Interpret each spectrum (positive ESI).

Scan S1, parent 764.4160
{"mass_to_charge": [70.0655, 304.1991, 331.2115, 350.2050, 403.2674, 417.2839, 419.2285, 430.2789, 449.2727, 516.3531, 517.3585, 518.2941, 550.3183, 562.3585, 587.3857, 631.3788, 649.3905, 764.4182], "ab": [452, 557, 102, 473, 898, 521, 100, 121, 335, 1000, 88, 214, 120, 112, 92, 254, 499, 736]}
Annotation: C34H59N7NaO11+; most likely C34H59N7O11 as [M+Na]+. No structure assigned. Estimated probability 0.81. It comes off at 193 s.
Peak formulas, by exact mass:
764.4182 = C34H59N7NaO11+ precursor
70.0655 = C4H8N+

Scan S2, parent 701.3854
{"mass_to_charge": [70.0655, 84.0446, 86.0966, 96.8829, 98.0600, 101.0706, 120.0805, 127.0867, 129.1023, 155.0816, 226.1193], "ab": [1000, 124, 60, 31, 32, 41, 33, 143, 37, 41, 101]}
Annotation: C33H54N6NaO9+; most likely C33H54N6O9 as [M+Na]+. No structure assigned. Class: Polypeptides. This ion alone may not settle the call. Estimated probability 0.87. It comes off at 227 s.
Peak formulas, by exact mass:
155.0816 = C7H11N2O2+
127.0867 = C6H11N2O+
101.0706 = C4H9N2O+
86.0966 = C5H12N+
84.0446 = C4H6NO+
70.0655 = C4H8N+

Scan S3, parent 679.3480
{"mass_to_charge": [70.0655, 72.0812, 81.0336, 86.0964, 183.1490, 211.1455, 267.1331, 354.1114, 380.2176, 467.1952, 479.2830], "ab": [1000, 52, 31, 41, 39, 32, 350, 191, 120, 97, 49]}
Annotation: Fragments with one fitting formula: 72.0812 C4H10N+, 70.0655 C4H8N+. It comes off at 258 s.

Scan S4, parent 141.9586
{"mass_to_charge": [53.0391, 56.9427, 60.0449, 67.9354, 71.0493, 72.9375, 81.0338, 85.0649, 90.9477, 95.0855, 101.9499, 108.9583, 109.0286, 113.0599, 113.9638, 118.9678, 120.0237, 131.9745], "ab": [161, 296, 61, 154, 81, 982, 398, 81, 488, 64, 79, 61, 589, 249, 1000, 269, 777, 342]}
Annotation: Reads as inorganic or metal-containing ion. Estimated probability 0.80. It comes off at 240 s.

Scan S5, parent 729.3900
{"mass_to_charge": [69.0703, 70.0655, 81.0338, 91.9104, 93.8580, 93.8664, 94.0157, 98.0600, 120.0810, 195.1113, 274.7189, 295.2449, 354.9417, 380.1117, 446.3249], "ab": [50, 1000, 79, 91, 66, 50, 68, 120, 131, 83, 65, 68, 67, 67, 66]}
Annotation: Fragments with one fitting formula: 120.0810 C8H10N+, 98.0600 C5H8NO+, 81.0338 C5H5O+, 70.0655 C4H8N+, 69.0703 C5H9+. It comes off at 274 s.

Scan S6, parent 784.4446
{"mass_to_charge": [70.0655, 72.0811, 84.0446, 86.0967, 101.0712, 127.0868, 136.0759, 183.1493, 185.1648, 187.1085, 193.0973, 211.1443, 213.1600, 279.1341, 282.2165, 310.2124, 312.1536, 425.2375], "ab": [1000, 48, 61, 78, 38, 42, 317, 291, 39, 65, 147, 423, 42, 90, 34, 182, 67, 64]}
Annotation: C36H62N7O12+; most likely C36H61N7O12 as [M+H]+. No structure assigned. Estimated probability 0.80. It comes off at 211 s.
Peak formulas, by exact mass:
310.2124 = C16H28N3O3+
213.1600 = C11H21N2O2+
211.1443 = C11H19N2O2+
193.0973 = C10H13N2O2+
187.1085 = C8H15N2O3+
183.1493 = C10H19N2O+
136.0759 = C8H10NO+
127.0868 = C6H11N2O+
86.0967 = C5H12N+
84.0446 = C4H6NO+
72.0811 = C4H10N+
70.0655 = C4H8N+

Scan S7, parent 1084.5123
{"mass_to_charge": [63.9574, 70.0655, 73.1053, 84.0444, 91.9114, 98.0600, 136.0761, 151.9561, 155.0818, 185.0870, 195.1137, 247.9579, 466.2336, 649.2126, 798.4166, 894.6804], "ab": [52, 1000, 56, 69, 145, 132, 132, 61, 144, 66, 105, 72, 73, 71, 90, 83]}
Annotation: Fragments with one fitting formula: 155.0818 C7H11N2O2+, 136.0761 C8H10NO+, 98.0600 C5H8NO+, 84.0444 C4H6NO+, 70.0655 C4H8N+. It comes off at 201 s.

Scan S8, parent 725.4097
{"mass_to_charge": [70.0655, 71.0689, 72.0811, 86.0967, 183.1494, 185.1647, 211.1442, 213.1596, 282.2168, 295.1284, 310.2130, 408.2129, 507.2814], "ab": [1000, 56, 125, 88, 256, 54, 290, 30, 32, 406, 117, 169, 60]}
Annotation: Fragments with one fitting formula: 86.0967 C5H12N+, 72.0811 C4H10N+, 70.0655 C4H8N+. It comes off at 238 s.

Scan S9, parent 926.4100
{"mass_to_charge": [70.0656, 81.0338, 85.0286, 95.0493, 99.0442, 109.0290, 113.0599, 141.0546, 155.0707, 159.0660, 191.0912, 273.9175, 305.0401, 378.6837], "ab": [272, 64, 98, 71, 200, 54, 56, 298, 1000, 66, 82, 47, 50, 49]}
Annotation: Fragments with one fitting formula: 155.0707 C8H11O3+, 141.0546 C7H9O3+, 113.0599 C6H9O2+, 109.0290 C6H5O2+, 99.0442 C5H7O2+, 95.0493 C6H7O+, 85.0286 C4H5O2+, 81.0338 C5H5O+, 70.0656 C4H8N+. It comes off at 301 s.

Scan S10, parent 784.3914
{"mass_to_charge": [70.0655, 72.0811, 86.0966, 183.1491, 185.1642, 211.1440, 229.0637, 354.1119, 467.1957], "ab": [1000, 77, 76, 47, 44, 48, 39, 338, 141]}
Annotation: Fragments with one fitting formula: 86.0966 C5H12N+, 72.0811 C4H10N+, 70.0655 C4H8N+. It comes off at 257 s.

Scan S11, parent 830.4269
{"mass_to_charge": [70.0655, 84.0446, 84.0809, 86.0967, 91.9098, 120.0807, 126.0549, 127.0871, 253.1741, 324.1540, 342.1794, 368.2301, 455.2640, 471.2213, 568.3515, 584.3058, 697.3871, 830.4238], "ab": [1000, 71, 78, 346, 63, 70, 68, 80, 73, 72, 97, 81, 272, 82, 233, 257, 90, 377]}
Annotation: C38H61N7NaO12+; most likely C38H61N7O12 as [M+Na]+. No structure assigned. This ion alone may not settle the call. Estimated probability 0.82. It comes off at 225 s.
Peak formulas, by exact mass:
830.4238 = C38H61N7NaO12+ precursor
342.1794 = C17H25N3NaO3+
253.1741 = C9H22N6NaO+
127.0871 = C6H11N2O+
126.0549 = C6H8NO2+
120.0807 = C8H10N+
86.0967 = C5H12N+
84.0809 = C5H10N+
84.0446 = C4H6NO+
70.0655 = C4H8N+

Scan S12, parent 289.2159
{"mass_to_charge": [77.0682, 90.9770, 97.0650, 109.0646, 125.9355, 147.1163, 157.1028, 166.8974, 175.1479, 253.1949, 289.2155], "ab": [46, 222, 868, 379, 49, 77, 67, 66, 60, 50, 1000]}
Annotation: Likely Testosterone, CC12CCC(=O)C=C1CCC1C2CCC2(C)C(O)CCC12 (C19H28O2, [M+H]+). Class: Steroids and steroid derivatives. Estimated probability 0.72. It comes off at 295 s.
Peak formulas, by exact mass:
289.2155 = C19H29O2+ precursor
253.1949 = C19H25+
175.1479 = C13H19+
147.1163 = C11H15+
109.0646 = C7H9O+
97.0650 = C6H9O+
Chance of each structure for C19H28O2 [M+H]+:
Testosterone, CC12CCC(=O)C=C1CCC1C2CCC2(C)C(O)CCC12 0.72
CC12CCC(=O)C=C1CCC1C3CCCC3(CO)CCC12 0.04
Benorterone, CC12CCC(=O)C=C1CC1C2CCC2(C)C1CCC2(C)O 0.03
other 0.21

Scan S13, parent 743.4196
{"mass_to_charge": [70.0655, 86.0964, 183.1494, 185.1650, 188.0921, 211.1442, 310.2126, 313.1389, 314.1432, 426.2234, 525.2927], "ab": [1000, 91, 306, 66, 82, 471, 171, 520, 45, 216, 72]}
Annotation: Tentative composition C34H59N6O12+. Estimated probability 0.68. It comes off at 222 s.
Peak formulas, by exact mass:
426.2234 = C20H32N3O7+
313.1389 = C14H21N2O6+
310.2126 = C16H28N3O3+
211.1442 = C11H19N2O2+
188.0921 = C8H14NO4+
185.1650 = C10H21N2O+
183.1494 = C10H19N2O+
86.0964 = C5H12N+
70.0655 = C4H8N+

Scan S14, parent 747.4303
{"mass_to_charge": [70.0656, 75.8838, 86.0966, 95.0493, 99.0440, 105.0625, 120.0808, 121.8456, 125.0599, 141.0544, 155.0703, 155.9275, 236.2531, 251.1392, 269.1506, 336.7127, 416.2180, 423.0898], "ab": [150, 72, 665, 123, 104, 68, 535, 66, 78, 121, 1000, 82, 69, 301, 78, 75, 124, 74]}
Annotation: Fragments with one fitting formula: 155.0703 C8H11O3+, 125.0599 C7H9O2+, 120.0808 C8H10N+, 95.0493 C6H7O+, 86.0966 C5H12N+, 70.0656 C4H8N+. It comes off at 280 s.

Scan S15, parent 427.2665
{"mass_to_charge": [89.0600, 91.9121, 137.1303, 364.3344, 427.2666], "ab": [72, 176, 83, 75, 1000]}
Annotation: Composition C21H40NaO7+; not identified further. This ion alone may not settle the call. It comes off at 249 s.

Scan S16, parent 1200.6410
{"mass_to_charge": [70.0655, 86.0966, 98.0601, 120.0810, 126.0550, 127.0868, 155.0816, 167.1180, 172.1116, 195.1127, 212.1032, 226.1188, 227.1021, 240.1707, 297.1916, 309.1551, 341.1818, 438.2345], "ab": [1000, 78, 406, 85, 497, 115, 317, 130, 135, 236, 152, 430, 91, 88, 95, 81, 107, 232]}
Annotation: Tentative composition C59H86N13O14+. Estimated probability 0.53. It comes off at 196 s.
Peak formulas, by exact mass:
240.1707 = C12H22N3O2+
227.1021 = C10H15N2O4+
226.1188 = C10H16N3O3+
212.1032 = C9H14N3O3+
195.1127 = C10H15N2O2+
172.1116 = C12H14N+
167.1180 = C9H15N2O+
155.0816 = C7H11N2O2+
127.0868 = C6H11N2O+
126.0550 = C6H8NO2+
120.0810 = C8H10N+
98.0601 = C5H8NO+
86.0966 = C5H12N+
70.0655 = C4H8N+

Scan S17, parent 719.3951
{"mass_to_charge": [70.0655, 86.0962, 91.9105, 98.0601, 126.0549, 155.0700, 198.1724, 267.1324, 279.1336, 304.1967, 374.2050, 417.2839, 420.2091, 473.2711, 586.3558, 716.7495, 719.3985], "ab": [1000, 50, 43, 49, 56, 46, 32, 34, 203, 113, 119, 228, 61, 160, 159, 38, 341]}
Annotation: Fragments with one fitting formula: 126.0549 C6H8NO2+, 70.0655 C4H8N+. It comes off at 258 s.

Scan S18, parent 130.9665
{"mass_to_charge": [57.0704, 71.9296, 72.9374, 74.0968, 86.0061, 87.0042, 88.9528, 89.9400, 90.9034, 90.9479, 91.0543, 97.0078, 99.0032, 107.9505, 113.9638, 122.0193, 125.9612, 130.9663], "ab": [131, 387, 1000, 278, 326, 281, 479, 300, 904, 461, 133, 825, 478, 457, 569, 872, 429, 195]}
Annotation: Reads as iron adduct ion (FeC2H5NO2+). Estimated probability 0.97. It comes off at 265 s.

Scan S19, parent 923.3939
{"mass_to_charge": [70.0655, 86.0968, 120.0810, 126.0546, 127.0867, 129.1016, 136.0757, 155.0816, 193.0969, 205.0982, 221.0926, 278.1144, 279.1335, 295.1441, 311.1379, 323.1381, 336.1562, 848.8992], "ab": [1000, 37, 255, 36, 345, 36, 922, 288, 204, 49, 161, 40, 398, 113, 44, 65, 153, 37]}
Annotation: C47H55N8O12+; most likely C47H54N8O12 as [M+H]+. No structure assigned. Class: Polypeptides. Estimated probability 0.90. It comes off at 194 s.
Peak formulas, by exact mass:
295.1441 = C18H19N2O2+
279.1335 = C14H19N2O4+
221.0926 = C11H13N2O3+
205.0982 = C11H13N2O2+
193.0969 = C10H13N2O2+
155.0816 = C7H11N2O2+
136.0757 = C8H10NO+
127.0867 = C6H11N2O+
120.0810 = C8H10N+
70.0655 = C4H8N+

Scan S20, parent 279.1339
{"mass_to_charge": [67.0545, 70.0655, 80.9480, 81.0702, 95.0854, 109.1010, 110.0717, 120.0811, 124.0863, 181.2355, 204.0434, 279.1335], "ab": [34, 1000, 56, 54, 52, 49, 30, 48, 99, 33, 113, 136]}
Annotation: [M+H]+ of C14H18N2O4; a weak lead is prolyltyrosine, O=C(O)C(Cc1ccc(O)cc1)NC(=O)C1CCCN1 or something close to it. Class: Carboxylic acids and derivatives. Estimated probability 0.70. It comes off at 262 s.
Peak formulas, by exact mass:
279.1335 = C14H19N2O4+ precursor
120.0811 = C8H10N+
109.1010 = C8H13+
95.0854 = C7H11+
81.0702 = C6H9+
70.0655 = C4H8N+
Chance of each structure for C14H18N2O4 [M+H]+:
prolyltyrosine, O=C(O)C(Cc1ccc(O)cc1)NC(=O)C1CCCN1 0.70
other 0.30

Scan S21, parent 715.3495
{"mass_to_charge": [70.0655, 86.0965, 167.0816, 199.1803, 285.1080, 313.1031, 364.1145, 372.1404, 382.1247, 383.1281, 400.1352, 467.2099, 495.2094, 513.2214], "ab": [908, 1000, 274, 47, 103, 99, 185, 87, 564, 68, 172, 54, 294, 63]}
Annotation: Fragments with one fitting formula: 167.0816 C8H11N2O2+, 86.0965 C5H12N+, 70.0655 C4H8N+. It comes off at 199 s.

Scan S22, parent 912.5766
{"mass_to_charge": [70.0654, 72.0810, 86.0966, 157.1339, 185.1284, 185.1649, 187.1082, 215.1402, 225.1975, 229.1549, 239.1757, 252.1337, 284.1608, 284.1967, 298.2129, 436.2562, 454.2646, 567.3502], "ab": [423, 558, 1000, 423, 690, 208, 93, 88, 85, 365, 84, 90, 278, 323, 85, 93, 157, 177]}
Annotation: Fragments with one fitting formula: 157.1339 C8H17N2O+, 86.0966 C5H12N+, 72.0810 C4H10N+, 70.0654 C4H8N+. It comes off at 233 s.

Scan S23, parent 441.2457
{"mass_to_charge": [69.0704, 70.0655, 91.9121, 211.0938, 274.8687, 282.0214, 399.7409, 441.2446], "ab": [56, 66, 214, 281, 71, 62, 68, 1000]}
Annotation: Fragments with one fitting formula: 70.0655 C4H8N+, 69.0704 C5H9+. It comes off at 279 s.

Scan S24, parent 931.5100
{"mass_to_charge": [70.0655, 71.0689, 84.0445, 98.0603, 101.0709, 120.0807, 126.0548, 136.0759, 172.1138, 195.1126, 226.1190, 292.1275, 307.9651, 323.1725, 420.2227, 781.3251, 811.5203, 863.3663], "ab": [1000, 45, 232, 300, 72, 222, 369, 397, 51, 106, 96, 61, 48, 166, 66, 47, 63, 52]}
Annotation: Fragments with one fitting formula: 136.0759 C8H10NO+, 120.0807 C8H10N+, 101.0709 C4H9N2O+, 98.0603 C5H8NO+, 84.0445 C4H6NO+, 70.0655 C4H8N+. It comes off at 201 s.

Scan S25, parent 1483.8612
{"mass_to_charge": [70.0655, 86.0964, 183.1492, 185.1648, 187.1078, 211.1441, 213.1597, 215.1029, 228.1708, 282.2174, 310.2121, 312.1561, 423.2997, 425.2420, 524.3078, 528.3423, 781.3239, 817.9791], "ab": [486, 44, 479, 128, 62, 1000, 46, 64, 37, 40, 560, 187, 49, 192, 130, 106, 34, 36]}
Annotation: C68H119N14O22+; most likely C34H59N7O11 as [2M+H]+. No structure assigned. This ion alone may not settle the call. Estimated probability 0.73. It comes off at 195 s.
Peak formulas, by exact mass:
310.2121 = C16H28N3O3+
282.2174 = C15H28N3O2+
215.1029 = C9H15N2O4+
213.1597 = C11H21N2O2+
211.1441 = C11H19N2O2+
187.1078 = C8H15N2O3+
185.1648 = C10H21N2O+
183.1492 = C10H19N2O+
86.0964 = C5H12N+
70.0655 = C4H8N+

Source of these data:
Species: Homo sapiens
Acquired on: Q Exactive
Study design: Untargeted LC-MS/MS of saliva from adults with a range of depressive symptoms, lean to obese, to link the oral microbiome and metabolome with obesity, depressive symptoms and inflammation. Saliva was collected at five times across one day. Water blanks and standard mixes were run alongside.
Time: 16:00 h
Material: saliva
Extract: 80% methanol
Data set: SEED - Saliva Dataset
Repository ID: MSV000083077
